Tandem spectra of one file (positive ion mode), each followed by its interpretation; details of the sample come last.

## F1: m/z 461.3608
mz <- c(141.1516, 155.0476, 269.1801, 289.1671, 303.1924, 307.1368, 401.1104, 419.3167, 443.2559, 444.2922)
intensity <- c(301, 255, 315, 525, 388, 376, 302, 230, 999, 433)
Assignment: Ion formula probably C29H49O4+. This scan alone may not settle the call. Much of the strong signal is not assigned to this ion. RT = 86.0 min

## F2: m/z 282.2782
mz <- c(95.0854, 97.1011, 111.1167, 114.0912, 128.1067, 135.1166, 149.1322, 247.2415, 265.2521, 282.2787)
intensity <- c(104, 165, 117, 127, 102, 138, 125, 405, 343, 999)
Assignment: A weak lead: FA 18:1 amide, C18H35NO, [M+H]+. Estimated probability 0.50. RT = 86.5 min.
Peak formulas, by exact mass: 282.2787 precursor; 265.2521 C18H33O+ (NH3 lost); 247.2415 C18H31+ (H2O + NH3 lost); 149.1322 C11H17+ (C7H19NO lost); 135.1166 C10H15+ (C8H21NO lost); 128.1067 C7H14NO+ (C11H22 lost); 114.0912 C6H12NO+ (C12H24 lost); 111.1167 C8H15+ (C10H21NO lost); 97.1011 C7H13+ (C11H23NO lost); 95.0854 C7H11+ (C11H25NO lost)

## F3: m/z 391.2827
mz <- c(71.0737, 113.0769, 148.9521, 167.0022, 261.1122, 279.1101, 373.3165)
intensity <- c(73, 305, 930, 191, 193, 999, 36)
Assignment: Ion formula probably C24H39O4+. This scan alone may not settle the call. Much of the strong signal is not assigned to this ion. RT = 86.9 min

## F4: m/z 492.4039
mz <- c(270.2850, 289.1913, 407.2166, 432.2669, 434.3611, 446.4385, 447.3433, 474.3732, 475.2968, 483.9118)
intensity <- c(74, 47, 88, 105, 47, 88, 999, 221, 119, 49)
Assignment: Ion formula probably C30H54NO4+. This scan alone may not settle the call. RT = 86.0 min

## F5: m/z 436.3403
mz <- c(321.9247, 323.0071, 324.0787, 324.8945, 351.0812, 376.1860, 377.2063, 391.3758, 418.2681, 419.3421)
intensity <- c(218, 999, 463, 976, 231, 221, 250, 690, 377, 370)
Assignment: Ion formula probably C26H46NO4+. Much of the strong signal is not assigned to this ion. RT = 86.8 min

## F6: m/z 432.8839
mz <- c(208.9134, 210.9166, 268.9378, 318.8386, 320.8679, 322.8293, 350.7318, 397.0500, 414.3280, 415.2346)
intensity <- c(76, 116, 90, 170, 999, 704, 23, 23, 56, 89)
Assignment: Likely inorganic or metal-containing ion. This scan alone may not settle the call. Estimated probability 0.76. RT = 86.0 min

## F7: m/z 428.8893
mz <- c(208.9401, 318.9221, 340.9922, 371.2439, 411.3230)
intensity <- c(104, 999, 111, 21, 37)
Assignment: Ion formula C9H16Cl6O4P+; adduct and structure open. This scan alone may not settle the call. RT = 87.0 min

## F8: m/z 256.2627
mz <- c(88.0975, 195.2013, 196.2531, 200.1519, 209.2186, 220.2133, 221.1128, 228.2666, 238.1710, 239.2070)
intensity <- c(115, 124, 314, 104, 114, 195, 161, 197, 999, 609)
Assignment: Ion formula probably C16H34NO+. This scan alone may not settle the call. RT = 85.8 min

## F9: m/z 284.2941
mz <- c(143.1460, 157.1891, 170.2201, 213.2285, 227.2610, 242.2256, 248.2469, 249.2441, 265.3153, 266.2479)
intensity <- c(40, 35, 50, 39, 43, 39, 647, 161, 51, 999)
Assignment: Ion formula probably C18H38NO+. RT = 85.9 min

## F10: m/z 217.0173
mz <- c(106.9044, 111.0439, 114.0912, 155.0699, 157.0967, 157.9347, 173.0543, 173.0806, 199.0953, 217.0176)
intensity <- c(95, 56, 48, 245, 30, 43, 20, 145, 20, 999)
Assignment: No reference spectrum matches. No confident formula. Low-mass fragments fit 111.0439 C6H7O2+. RT = 85.8 min

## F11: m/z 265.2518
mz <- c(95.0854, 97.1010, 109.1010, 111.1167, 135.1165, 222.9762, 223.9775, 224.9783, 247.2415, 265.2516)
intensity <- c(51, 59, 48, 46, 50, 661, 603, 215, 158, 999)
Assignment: Ion formula C18H33O+; adduct and structure open. RT = 86.4 min

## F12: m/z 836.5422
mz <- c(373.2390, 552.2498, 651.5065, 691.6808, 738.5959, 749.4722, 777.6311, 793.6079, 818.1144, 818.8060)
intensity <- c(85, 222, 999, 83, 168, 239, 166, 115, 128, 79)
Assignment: A weak lead: PS 40:6, C46H78NO10P, [M+H]+. This scan alone may not settle the call. Estimated probability 0.66. RT = 86.7 min.
Peak formulas, by exact mass: 749.4722 C42H70O9P+ (C4H9NO lost); 651.5065 C38H69NO7+•

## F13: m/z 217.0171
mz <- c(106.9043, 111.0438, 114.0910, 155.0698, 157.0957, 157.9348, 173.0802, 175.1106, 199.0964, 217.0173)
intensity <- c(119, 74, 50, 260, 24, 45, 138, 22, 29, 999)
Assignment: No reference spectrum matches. No confident formula. Low-mass fragments fit 111.0438 C6H7O2+. RT = 87.0 min

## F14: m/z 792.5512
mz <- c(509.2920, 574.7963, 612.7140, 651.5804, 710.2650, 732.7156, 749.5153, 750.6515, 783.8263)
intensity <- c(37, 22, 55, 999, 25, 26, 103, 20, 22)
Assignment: Ion formula C45H79NO8P+; adduct and structure open. This scan alone may not settle the call. RT = 86.5 min

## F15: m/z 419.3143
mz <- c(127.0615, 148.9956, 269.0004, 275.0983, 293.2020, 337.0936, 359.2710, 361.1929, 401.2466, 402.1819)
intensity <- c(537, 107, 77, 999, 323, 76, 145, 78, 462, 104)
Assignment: Ion formula probably C26H43O4+. This scan alone may not settle the call. Much of the strong signal is not assigned to this ion. RT = 86.2 min

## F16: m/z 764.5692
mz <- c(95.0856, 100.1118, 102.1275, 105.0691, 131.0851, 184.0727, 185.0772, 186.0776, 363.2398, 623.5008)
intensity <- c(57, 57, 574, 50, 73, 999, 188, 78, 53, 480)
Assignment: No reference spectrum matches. No confident formula. Low-mass fragments fit 131.0851 C10H11+, 105.0691 C8H9+, 102.1275 C6H16N+, 100.1118 C6H14N+, 95.0856 C7H11+. RT = 86.8 min

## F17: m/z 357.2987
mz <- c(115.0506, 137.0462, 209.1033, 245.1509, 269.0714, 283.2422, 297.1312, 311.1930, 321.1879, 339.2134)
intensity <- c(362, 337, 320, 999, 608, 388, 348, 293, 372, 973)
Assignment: Ion formula probably C21H41O4+. Much of the strong signal is not assigned to this ion. RT = 86.4 min

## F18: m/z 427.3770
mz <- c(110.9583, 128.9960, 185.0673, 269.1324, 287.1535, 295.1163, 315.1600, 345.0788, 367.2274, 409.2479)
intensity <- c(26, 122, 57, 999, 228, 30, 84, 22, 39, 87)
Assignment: Ion formula C26H51O4+; adduct and structure open. This scan alone may not settle the call. Much of the strong signal is not assigned to this ion. RT = 86.0 min

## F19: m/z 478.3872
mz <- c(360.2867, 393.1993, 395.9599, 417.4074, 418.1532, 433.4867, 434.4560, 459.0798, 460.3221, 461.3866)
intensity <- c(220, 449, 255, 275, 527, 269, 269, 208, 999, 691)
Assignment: Ion formula probably C29H52NO4+. RT = 86.9 min

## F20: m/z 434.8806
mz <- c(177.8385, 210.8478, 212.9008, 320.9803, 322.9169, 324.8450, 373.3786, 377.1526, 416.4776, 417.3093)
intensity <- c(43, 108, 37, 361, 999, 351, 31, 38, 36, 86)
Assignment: Likely inorganic or metal-containing ion. This scan alone may not settle the call. Estimated probability 0.77. RT = 86.8 min

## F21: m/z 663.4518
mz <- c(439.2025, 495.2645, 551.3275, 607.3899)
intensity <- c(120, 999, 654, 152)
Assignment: [M+H]+ of C42H63O4P, probably Tris(2,4-di-tert-butylphenyl)phosphate, CC(C)(C)c1ccc(OP(=O)(Oc2ccc(C(C)(C)C)cc2C(C)(C)C)Oc2ccc(C(C)(C)C)cc2C(C)(C)C)c(C(C)(C)C)c1. Class: Organic phosphoric acids and derivatives. Estimated probability 0.80. RT = 86.0 min.
Possible structures for C42H63O4P [M+H]+ (probability): Tris(2,4-di-tert-butylphenyl)phosphate, CC(C)(C)c1ccc(OP(=O)(Oc2ccc(C(C)(C)C)cc2C(C)(C)C)Oc2ccc(C(C)(C)C)cc2C(C)(C)C)c(C(C)(C)C)c1, p=0.80; tris(3,5-ditert-butylphenyl) phosphate, CC(C)(C)c1cc(OP(=O)(Oc2cc(C(C)(C)C)cc(C(C)(C)C)c2)Oc2cc(C(C)(C)C)cc(C(C)(C)C)c2)cc(C(C)(C)C)c1, p=0.04; other, p=0.16
Peak formulas, by exact mass: 607.3899 C38H56O4P+ (C4H8 lost); 551.3275 C34H48O4P+ (C8H16 lost); 495.2645 C30H40O4P+ (C12H24 lost); 439.2025 C26H32O4P+

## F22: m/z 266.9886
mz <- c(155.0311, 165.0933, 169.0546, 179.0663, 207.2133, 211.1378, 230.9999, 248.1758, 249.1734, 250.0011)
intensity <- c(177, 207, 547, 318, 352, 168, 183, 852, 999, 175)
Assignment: Likely inorganic or metal-containing ion. This scan alone may not settle the call. Estimated probability 0.78. RT = 86.2 min

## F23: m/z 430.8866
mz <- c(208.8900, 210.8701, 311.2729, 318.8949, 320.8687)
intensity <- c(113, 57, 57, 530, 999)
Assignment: Likely inorganic or metal-containing ion. This scan alone may not settle the call. Estimated probability 0.78. RT = 86.8 min

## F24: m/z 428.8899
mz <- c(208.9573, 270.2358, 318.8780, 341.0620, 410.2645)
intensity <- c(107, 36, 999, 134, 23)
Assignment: Likely inorganic or metal-containing ion. Estimated probability 0.80. RT = 85.9 min

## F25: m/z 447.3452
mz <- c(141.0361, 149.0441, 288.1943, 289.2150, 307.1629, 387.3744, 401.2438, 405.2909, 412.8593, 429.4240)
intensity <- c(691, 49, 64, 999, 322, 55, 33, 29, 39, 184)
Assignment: Ion formula probably C28H47O4+. RT = 86.4 min

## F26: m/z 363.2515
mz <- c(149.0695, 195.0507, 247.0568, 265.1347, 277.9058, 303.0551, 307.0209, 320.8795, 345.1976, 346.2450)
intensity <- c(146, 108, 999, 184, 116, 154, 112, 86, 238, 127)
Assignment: Ion formula probably C22H35O4+. This scan alone may not settle the call. Much of the strong signal is not assigned to this ion. RT = 86.4 min

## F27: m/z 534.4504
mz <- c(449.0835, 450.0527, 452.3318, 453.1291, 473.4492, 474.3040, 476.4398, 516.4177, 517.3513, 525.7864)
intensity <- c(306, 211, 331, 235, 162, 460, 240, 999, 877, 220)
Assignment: Ion formula probably C33H60NO4+. This scan alone may not settle the call. RT = 86.2 min

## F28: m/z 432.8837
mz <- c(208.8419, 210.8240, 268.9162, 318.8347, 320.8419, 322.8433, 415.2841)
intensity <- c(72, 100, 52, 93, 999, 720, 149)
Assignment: Likely inorganic or metal-containing ion. This scan alone may not settle the call. Estimated probability 0.76. RT = 87.1 min

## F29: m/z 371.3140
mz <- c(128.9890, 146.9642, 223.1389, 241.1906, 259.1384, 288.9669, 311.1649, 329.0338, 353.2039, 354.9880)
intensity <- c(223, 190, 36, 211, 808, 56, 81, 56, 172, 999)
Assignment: Ion formula C22H43O4+; adduct and structure open. This scan alone may not settle the call. Much of the strong signal is not assigned to this ion. RT = 86.9 min

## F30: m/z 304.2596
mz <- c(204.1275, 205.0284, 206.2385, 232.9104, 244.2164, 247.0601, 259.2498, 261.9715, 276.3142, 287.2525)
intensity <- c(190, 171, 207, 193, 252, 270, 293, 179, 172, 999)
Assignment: Ion formula C18H35NNaO+; adduct and structure open. This ion alone may not settle the call. RT = 86.3 min

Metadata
Source: Mus musculus
Instrument: LTQ Orbitrap Velos
Run details: treatment: West Nile virus E218A mutant; strain: C57BL/6J; method: LC-MS/MS lipidomics, positive mode, C18 150 mm; material: brain cortex; time: 6 days; extract: MPLEx chloroform/methanol, lipid phase
Title: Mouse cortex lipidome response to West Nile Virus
